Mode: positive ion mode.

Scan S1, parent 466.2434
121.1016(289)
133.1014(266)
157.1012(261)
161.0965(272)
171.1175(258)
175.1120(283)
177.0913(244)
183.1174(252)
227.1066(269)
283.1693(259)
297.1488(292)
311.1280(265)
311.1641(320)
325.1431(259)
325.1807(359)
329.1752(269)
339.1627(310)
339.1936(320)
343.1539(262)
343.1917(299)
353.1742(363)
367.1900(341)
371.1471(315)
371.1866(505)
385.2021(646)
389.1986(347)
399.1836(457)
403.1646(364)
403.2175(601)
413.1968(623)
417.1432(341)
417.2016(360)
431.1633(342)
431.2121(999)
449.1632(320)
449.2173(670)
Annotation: Composition C24H36NO8+; not identified further. Retention time: 8.0 min.

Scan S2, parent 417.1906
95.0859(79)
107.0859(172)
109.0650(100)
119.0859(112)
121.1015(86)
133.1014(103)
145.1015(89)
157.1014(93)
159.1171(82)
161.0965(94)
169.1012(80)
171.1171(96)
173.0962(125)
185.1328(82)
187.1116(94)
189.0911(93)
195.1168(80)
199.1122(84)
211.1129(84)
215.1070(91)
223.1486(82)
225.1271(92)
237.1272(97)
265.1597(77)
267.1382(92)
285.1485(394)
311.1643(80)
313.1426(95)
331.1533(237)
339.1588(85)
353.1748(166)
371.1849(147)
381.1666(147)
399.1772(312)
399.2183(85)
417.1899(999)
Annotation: Composition C23H29O7+; not identified further. (p = 0.99). Retention time: 8.0 min.
Annotated peaks: 95.0859: C7H11+ | 107.0859: C8H11+ | 109.0650: C7H9O+ | 119.0859: C9H11+ | 121.1015: C9H13+ | 133.1014: C10H13+ | 145.1015: C11H13+ | 157.1014: C12H13+ | 159.1171: C12H15+ | 161.0965: C11H13O+ | 169.1012: C13H13+ | 171.1171: C13H15+ | 173.0962: C12H13O+ | 185.1328: C14H17+ | 187.1116: C13H15O+ | 189.0911: C12H13O2+ | 195.1168: C15H15+ | 199.1122: C14H15O+ | 211.1129: C15H15O+ | 215.1070: C14H15O2+ | 223.1486: C17H19+ | 265.1597: C19H21O+ | 267.1382: C18H19O2+ | 417.1899: C23H29O7+ precursor

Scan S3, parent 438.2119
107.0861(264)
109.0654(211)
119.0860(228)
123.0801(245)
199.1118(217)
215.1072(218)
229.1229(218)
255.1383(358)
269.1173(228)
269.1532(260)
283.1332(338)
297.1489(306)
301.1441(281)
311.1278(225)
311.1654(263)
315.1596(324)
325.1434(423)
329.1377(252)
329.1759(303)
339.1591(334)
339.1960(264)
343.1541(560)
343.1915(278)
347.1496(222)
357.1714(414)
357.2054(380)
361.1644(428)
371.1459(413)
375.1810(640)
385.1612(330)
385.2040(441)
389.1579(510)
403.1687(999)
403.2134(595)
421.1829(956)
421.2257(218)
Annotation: Likely formula C22H28O8 ([M+NH4]+, ion C22H32NO8+). Retention time: 8.0 min.

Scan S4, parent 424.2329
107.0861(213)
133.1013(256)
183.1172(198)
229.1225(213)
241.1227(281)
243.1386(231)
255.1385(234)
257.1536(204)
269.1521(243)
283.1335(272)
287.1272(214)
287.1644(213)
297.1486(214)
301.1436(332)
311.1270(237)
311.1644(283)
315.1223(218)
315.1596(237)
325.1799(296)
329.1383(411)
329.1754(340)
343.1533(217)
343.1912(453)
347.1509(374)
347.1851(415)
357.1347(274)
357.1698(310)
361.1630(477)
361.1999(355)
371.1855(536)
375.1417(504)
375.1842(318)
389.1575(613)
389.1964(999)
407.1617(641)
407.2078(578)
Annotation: Likely formula C22H30O7 ([M+NH4]+, ion C22H34NO7+). Retention time: 8.0 min.

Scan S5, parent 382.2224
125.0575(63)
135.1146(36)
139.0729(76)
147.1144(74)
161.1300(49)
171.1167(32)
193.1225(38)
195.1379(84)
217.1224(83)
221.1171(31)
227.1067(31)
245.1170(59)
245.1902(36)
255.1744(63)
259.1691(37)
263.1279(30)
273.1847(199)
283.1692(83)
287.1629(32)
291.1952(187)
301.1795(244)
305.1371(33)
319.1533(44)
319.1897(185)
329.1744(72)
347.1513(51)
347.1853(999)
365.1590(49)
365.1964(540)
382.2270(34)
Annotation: Likely formula C20H28O6 ([M+NH4]+, ion C20H32NO6+). Retention time: 8.0 min.

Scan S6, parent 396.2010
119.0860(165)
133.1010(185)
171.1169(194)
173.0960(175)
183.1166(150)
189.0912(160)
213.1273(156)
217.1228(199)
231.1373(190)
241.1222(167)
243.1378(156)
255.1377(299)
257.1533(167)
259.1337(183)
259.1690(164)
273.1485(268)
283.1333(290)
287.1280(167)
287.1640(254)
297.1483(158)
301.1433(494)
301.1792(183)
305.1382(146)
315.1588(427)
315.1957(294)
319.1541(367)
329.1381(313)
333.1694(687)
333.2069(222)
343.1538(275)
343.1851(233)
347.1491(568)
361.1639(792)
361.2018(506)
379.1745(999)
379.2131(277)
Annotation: Likely formula C20H26O7 ([M+NH4]+, ion C20H30NO7+). Retention time: 8.1 min.

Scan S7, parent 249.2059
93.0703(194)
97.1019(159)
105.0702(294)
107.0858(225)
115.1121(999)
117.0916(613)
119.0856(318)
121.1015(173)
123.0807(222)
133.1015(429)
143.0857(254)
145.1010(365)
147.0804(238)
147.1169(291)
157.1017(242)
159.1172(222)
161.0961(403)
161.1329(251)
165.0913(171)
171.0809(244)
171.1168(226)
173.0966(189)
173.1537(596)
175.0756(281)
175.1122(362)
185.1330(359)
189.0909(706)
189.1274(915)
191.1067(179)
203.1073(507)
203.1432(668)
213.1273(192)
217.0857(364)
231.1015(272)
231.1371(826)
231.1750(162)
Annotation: Tentative composition C13H29O4+. This scan alone may not settle the call. Some main peaks are unassigned, so the spectrum may be mixed. Retention time: 8.1 min.

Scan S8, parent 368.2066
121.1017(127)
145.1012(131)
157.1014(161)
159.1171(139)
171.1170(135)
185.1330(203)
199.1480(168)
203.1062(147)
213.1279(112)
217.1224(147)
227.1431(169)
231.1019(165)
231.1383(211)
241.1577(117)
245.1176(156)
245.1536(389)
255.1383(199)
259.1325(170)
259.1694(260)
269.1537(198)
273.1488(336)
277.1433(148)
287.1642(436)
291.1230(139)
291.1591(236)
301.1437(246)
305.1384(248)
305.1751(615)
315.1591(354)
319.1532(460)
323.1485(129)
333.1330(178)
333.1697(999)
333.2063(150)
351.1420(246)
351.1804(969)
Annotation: Likely formula C19H26O6 ([M+NH4]+, ion C19H30NO6+). Retention time: 8.1 min.

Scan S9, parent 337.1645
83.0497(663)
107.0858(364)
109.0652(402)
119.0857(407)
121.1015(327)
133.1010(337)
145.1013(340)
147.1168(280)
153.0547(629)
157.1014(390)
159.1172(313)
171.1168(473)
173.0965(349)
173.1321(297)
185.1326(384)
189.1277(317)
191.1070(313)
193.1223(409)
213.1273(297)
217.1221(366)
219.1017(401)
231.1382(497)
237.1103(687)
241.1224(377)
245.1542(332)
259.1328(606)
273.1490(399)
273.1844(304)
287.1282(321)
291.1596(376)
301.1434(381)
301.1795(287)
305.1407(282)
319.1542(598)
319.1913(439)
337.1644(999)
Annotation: Likely formula C18H24O6 ([M+H]+, ion C18H25O6+). (p = 0.87). Retention time: 8.1 min.
Annotated peaks: 83.0497: C5H7O+ | 107.0858: C8H11+ | 109.0652: C7H9O+ | 119.0857: C9H11+ | 121.1015: C9H13+ | 133.1010: C10H13+ | 145.1013: C11H13+ | 147.1168: C11H15+ | 153.0547: C8H9O3+ | 157.1014: C12H13+ | 159.1172: C12H15+ | 171.1168: C13H15+ | 173.0965: C12H13O+ | 173.1321: C13H17+ | 185.1326: C14H17+ | 189.1277: C13H17O+ | 191.1070: C12H15O2+ | 193.1223: C12H17O2+ | 213.1273: C15H17O+ | 219.1017: C13H15O3+ | 231.1382: C15H19O2+ | 241.1224: C16H17O2+ loss of C2H8O4 | 245.1542: C16H21O2+ loss of C2H4O4 | 273.1490: C17H21O3+ loss of CH2O2 + H2O | 287.1282: C17H19O4+ loss of CH6O2 | 291.1596: C17H23O4+ loss of CH2O2 | 319.1542: C18H23O5+ loss of H2O | 337.1644: C18H25O6+ precursor

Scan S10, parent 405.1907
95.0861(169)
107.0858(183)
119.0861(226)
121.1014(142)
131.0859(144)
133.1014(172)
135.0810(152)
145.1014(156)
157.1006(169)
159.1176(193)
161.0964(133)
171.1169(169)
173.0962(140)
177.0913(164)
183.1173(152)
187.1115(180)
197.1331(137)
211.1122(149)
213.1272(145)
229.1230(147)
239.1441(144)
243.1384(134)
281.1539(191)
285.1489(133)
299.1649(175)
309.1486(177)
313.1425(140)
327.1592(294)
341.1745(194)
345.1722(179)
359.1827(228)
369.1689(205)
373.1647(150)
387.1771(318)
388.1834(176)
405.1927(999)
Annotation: Likely formula C22H28O7 ([M+H]+, ion C22H29O7+). Likely class: Prenol lipids. (p = 0.91). Retention time: 8.1 min.
Annotated peaks: 95.0861: C7H11+ | 107.0858: C8H11+ | 119.0861: C9H11+ | 121.1014: C9H13+ | 131.0859: C10H11+ | 133.1014: C10H13+ | 135.0810: C9H11O+ | 145.1014: C11H13+ | 159.1176: C12H15+ | 161.0964: C11H13O+ | 171.1169: C13H15+ | 173.0962: C12H13O+ | 177.0913: C11H13O2+ | 183.1173: C14H15+ | 187.1115: C13H15O+ | 197.1331: C15H17+ | 211.1122: C15H15O+ | 229.1230: C15H17O2+ | 239.1441: C17H19O+ | 243.1384: C16H19O2+ | 281.1539: C19H21O2+ | 285.1489: C18H21O3+ | 299.1649: C19H23O3+ | 405.1927: C22H29O7+ precursor

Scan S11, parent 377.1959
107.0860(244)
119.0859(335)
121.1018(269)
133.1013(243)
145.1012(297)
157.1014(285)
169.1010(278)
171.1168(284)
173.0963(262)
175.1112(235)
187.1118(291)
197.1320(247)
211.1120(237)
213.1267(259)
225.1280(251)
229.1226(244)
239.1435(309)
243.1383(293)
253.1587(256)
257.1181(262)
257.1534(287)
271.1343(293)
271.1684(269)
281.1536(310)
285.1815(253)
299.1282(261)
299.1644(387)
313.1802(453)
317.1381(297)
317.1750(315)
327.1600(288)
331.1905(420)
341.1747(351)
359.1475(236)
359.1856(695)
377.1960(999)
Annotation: Likely formula C21H28O6 ([M+H]+, ion C21H29O6+). (p = 0.86). Retention time: 8.1 min.
Annotated peaks: 107.0860: C8H11+ | 119.0859: C9H11+ | 121.1018: C9H13+ | 133.1013: C10H13+ | 145.1012: C11H13+ | 157.1014: C12H13+ | 169.1010: C13H13+ | 171.1168: C13H15+ | 173.0963: C12H13O+ | 187.1118: C13H15O+ | 211.1120: C15H15O+ | 225.1280: C16H17O+ | 229.1226: C15H17O2+ | 239.1435: C17H19O+ | 243.1383: C16H19O2+ | 253.1587: C18H21O+ | 257.1181: C16H17O3+ | 271.1343: C17H19O3+ | 299.1282: C18H19O4+ loss of C3H10O2 | 299.1644: C19H23O3+ loss of C2H6O3 | 313.1802: C20H25O3+ loss of CH2O2 + H2O | 317.1750: C19H25O4+ loss of C2H4O2 | 327.1600: C20H23O4+ loss of CH6O2 | 359.1856: C21H27O5+ loss of H2O | 377.1960: C21H29O6+ precursor

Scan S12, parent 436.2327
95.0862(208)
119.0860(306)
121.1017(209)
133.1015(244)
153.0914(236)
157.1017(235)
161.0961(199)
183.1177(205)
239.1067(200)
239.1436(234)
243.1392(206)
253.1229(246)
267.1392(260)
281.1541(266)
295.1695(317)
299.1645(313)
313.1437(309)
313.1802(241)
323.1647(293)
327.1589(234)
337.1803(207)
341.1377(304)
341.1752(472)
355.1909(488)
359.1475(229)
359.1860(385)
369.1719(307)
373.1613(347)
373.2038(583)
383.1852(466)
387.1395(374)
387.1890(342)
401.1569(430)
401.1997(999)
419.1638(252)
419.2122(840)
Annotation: Likely formula C23H30O7 ([M+NH4]+, ion C23H34NO7+). Retention time: 8.2 min.

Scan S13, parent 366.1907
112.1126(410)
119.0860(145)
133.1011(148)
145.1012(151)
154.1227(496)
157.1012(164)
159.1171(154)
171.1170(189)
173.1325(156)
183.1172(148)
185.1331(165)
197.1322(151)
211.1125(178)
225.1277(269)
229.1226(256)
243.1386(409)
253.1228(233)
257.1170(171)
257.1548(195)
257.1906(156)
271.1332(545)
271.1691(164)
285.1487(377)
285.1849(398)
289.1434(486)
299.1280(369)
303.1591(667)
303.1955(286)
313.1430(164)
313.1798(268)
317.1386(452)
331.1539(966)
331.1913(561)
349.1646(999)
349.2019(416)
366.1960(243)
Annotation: Composition C19H28NO6+; not identified further. (p = 1.00). Retention time: 8.2 min.
Annotated peaks: 119.0860: C9H11+ | 133.1011: C10H13+ | 145.1012: C11H13+ | 154.1227: C9H16NO+ | 157.1012: C12H13+ | 159.1171: C12H15+ | 171.1170: C13H15+ | 173.1325: C13H17+ | 183.1172: C14H15+ | 185.1331: C14H17+ | 225.1277: C16H17O+ | 229.1226: C15H17O2+ | 243.1386: C16H19O2+ | 253.1228: C17H17O2+ | 257.1548: C17H21O2+ | 257.1906: C18H25O+ | 271.1332: C17H19O3+ loss of C2H9NO3 | 285.1487: C18H21O3+ loss of CH7NO3 | 299.1280: C18H19O4+ loss of CH9NO2 | 317.1386: C18H21O5+ loss of CH7NO | 366.1960: C19H28NO6+ precursor

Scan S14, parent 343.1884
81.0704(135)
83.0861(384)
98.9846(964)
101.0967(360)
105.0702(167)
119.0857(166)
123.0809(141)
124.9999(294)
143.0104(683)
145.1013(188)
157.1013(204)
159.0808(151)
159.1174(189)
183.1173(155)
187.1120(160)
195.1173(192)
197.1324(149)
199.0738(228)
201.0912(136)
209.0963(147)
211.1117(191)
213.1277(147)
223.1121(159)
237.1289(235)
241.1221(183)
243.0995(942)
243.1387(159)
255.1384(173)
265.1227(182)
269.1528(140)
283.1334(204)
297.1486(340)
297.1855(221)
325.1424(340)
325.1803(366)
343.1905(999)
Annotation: Tentatively bis(2-butoxyethyl) 2-hydroxyethyl phosphate, CCCCOCCOP(=O)(OCCO)OCCOCCCC or a related isomer (C14H31O7P, [M+H]+). (p = 0.51). Retention time: 8.2 min.
Candidates for C14H31O7P [M+H]+, with the chance of each: bis(2-butoxyethyl) 2-hydroxyethyl phosphate, CCCCOCCOP(=O)(OCCO)OCCOCCCC (23%) | other (77%)
Annotated peaks: 81.0704: C6H9+ | 83.0861: C6H11+ | 98.9846: H4O4P+ | 101.0967: C6H13O+ | 105.0702: C8H9+ | 119.0857: C9H11+ | 123.0809: C8H11O+ | 124.9999: C2H6O4P+ | 143.0104: C2H8O5P+ | 145.1013: C11H13+ | 157.1013: C12H13+ | 159.0808: C11H11O+ | 159.1174: C12H15+ | 183.1173: C14H15+ | 187.1120: C13H15O+ | 199.0738: C6H16O5P+ | 243.0995: C8H20O6P+ | 269.1528: C11H26O5P+ loss of C3H6O2 | 343.1905: C14H32O7P+ precursor

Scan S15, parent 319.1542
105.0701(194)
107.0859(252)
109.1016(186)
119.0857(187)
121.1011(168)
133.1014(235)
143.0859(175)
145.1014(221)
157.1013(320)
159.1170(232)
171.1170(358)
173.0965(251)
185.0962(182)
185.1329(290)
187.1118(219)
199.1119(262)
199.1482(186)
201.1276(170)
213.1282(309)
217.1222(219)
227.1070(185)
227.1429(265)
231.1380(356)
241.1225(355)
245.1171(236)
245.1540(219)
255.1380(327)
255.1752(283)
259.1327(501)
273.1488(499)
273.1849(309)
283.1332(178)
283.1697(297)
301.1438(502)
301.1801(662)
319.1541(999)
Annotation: Composition C18H23O5+; not identified further. (p = 0.99). Retention time: 8.2 min.
Annotated peaks: 105.0701: C8H9+ | 107.0859: C8H11+ | 109.1016: C8H13+ | 119.0857: C9H11+ | 121.1011: C9H13+ | 133.1014: C10H13+ | 143.0859: C11H11+ | 145.1014: C11H13+ | 157.1013: C12H13+ | 159.1170: C12H15+ | 171.1170: C13H15+ | 173.0965: C12H13O+ | 185.0962: C13H13O+ | 185.1329: C14H17+ | 187.1118: C13H15O+ | 199.1119: C14H15O+ | 199.1482: C15H19+ | 201.1276: C14H17O+ | 213.1282: C15H17O+ | 217.1222: C14H17O2+ | 227.1070: C15H15O2+ loss of C3H8O3 | 231.1380: C15H19O2+ loss of C3H4O3 | 241.1225: C16H17O2+ loss of C2H6O3 | 245.1540: C16H21O2+ loss of C2H2O3 | 255.1380: C17H19O2+ loss of CH2O2 + H2O | 273.1488: C17H21O3+ loss of CH2O2 | 283.1332: C18H19O3+ loss of 2 H2O | 301.1438: C18H21O4+ loss of H2O | 319.1541: C18H23O5+ precursor

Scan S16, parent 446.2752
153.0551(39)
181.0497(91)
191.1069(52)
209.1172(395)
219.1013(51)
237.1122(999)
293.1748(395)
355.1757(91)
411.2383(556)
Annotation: Likely formula C22H36O8 ([M+NH4]+, ion C22H40NO8+). (p = 0.80). Retention time: 8.2 min.
Annotated peaks: 181.0497: C9H9O4+ | 191.1069: C12H15O2+ | 209.1172: C12H17O3+ | 237.1122: C13H17O4+ | 411.2383: C22H35O7+ loss of H2O + NH3

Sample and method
Source given for the study: environmental samples
MS platform: Q Exactive
Preparation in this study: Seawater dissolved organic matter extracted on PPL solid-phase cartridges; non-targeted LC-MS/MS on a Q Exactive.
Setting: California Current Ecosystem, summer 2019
Extract: PPL solid-phase extraction
Material: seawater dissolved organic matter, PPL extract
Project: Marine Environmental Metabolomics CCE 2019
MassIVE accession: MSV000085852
